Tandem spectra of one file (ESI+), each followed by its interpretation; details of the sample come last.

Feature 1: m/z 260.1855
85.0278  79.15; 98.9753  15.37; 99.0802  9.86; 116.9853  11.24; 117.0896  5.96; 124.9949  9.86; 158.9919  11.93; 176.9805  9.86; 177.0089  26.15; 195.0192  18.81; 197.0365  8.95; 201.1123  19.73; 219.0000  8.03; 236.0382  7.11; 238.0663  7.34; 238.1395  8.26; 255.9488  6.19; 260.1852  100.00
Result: Ion formula C13H26NO4+; adduct and structure open. Retention time: 256 s.

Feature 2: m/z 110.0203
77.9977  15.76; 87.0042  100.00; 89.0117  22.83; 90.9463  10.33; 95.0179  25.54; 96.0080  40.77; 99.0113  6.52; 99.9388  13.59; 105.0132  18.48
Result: Reads as magnesium adduct ion (MgC2H4N3O+). This scan alone may not settle the call. Estimated probability 0.86. Retention time: 257 s.

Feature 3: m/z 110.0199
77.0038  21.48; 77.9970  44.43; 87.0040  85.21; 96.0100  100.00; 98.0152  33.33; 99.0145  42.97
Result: Reads as magnesium adduct ion (MgC2H7O2Na+). This scan alone may not settle the call. Estimated probability 0.79. Retention time: 260 s.

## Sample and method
Acquired on: maXis
Run type: pooled QC
Dataset: CalTech murine model autism study
Tags: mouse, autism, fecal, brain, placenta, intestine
